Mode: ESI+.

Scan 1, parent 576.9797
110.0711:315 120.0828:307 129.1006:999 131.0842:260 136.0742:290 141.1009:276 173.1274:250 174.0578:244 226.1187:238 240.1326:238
Formula: undetermined. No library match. RT = 258 s

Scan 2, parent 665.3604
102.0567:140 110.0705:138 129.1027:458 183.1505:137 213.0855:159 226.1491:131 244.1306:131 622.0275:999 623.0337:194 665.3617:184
Formula: undetermined. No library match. RT = 267 s

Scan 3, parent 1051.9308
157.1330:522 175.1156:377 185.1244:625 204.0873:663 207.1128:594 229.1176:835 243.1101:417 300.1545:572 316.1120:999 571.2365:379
Formula: undetermined. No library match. RT = 275 s

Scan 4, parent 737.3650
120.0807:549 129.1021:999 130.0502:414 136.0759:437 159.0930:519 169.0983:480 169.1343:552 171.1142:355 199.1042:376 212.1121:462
Small ions: 169.1343 C9H17N2O+, 130.0502 C5H8NO3+. Formula: undetermined. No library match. RT = 279 s

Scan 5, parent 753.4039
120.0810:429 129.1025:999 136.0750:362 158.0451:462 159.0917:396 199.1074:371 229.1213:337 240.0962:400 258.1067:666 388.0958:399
Formula: undetermined. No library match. RT = 299 s

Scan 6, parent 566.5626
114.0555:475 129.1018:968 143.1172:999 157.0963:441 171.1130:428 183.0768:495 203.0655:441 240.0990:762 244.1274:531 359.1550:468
Small ions: 114.0555 C5H8NO2+. Formula: undetermined. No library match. RT = 302 s

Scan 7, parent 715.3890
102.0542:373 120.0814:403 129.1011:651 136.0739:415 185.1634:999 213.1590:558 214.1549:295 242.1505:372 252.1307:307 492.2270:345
Small ions: 102.0542 C4H8NO2+. Formula: undetermined. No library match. RT = 303 s

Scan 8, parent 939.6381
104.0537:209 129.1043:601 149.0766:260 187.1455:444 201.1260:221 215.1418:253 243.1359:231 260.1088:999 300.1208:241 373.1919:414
Formula: undetermined. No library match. RT = 315 s

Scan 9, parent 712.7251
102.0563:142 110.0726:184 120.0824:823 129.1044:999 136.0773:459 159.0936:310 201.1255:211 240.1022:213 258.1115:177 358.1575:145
Formula: undetermined. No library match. RT = 321 s

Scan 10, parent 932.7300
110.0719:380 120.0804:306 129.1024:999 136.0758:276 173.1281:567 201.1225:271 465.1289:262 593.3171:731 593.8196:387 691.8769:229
Formula: undetermined. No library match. RT = 325 s

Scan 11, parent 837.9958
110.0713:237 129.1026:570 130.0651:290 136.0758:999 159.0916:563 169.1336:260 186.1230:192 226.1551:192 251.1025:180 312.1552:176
Small ions: 130.0651 C9H8N+. Often a marker: 130.0651 (indole methylene); isomers are possible. Formula: undetermined. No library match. RT = 326 s

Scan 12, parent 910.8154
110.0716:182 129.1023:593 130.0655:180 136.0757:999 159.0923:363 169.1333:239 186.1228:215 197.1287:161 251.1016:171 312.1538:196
Small ions: 130.0655 C9H8N+. Often a marker: 130.0655 (indole methylene); isomers are possible. Formula: undetermined. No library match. RT = 327 s

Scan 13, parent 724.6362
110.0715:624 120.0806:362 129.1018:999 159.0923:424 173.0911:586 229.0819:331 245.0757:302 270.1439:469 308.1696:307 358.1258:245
Formula: undetermined. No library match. RT = 343 s

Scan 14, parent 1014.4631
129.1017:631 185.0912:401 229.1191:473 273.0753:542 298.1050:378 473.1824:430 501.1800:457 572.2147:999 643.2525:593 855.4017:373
Formula: undetermined. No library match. RT = 343 s

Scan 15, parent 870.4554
120.0814:271 129.1035:419 130.0664:292 136.0769:999 159.0910:860[C10H11N2+] 169.0969:252[C8H13N2O2+] 169.1309:211 228.1337:253[C10H18N3O3+] 261.1189:205[C9H17N4O5+] 339.1974:236
Ion formula probably C50H60N7O7+. (p = 0.56). RT = 345 s

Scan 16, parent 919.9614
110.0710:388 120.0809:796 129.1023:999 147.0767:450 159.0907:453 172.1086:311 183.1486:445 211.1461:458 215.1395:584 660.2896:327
Formula: undetermined. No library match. RT = 346 s

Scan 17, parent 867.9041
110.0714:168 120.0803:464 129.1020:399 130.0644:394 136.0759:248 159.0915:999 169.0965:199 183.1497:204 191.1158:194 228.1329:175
Small ions: 130.0644 C9H8N+. Often a marker: 130.0644 (indole methylene); isomers are possible. Formula: undetermined. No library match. RT = 346 s

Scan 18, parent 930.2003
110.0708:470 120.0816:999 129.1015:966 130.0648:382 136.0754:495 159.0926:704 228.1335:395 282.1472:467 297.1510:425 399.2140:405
Small ions: 130.0648 C9H8N+. Often a marker: 130.0648 (indole methylene); isomers are possible. Formula: undetermined. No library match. RT = 349 s

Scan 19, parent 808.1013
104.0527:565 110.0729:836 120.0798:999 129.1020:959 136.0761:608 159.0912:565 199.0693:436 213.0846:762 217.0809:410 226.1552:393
Small ions: 159.0912 C10H11N2+, 136.0761 C8H10NO+. Often a marker: 159.0912 (tryptophan immonium), 136.0761 (tyrosine immonium); isomers are possible. Formula: undetermined. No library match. RT = 350 s

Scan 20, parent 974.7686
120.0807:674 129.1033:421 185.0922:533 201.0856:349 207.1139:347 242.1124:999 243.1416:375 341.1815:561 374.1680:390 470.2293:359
Formula: undetermined. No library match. RT = 354 s

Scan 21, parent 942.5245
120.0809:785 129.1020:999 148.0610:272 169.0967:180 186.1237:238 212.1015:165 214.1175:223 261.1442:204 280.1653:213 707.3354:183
Formula: undetermined. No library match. RT = 355 s

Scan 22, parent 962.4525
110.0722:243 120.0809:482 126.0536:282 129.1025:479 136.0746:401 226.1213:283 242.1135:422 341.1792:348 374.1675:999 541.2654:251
Formula: undetermined. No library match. RT = 356 s

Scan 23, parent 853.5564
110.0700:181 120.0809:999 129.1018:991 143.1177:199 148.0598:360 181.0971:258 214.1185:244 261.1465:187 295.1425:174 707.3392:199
Formula: undetermined. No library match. RT = 356 s

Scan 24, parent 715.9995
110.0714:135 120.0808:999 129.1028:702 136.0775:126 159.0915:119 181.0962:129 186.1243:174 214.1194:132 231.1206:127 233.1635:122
Formula: undetermined. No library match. RT = 356 s

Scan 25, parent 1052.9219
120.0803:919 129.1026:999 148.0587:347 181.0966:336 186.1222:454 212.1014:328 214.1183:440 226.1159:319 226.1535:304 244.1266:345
Formula: undetermined. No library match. RT = 357 s

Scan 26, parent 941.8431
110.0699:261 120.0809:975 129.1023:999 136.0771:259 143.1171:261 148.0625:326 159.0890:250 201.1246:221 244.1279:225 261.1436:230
Formula: undetermined. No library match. RT = 359 s

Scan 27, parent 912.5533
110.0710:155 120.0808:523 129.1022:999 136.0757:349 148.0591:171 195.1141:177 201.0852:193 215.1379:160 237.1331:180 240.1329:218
Formula: undetermined. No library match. RT = 363 s

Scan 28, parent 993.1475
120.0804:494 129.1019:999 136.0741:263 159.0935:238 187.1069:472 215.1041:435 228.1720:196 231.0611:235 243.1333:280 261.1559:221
Formula: undetermined. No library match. RT = 383 s

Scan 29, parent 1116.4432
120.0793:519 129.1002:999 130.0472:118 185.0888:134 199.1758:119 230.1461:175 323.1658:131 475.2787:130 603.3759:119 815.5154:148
Formula: undetermined. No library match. RT = 386 s

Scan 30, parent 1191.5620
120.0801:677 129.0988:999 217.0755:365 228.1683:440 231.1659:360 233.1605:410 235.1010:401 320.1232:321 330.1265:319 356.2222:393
Formula: undetermined. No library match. RT = 386 s

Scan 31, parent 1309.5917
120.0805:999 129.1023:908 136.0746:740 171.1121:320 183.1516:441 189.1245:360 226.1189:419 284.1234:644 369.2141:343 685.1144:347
Formula: undetermined. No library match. RT = 389 s

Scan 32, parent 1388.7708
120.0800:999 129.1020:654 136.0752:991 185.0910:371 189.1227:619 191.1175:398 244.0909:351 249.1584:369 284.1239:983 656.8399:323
Formula: undetermined. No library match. RT = 390 s

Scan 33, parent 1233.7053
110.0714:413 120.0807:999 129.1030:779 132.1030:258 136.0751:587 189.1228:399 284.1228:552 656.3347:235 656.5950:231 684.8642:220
Formula: undetermined. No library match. RT = 390 s

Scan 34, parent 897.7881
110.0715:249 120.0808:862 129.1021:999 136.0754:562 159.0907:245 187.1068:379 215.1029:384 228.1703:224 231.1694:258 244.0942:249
Formula: undetermined. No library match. RT = 390 s

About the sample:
Sample origin: Homo sapiens
Acquired on: maXis
Sample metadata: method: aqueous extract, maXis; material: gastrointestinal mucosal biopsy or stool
Dataset: Human dataset
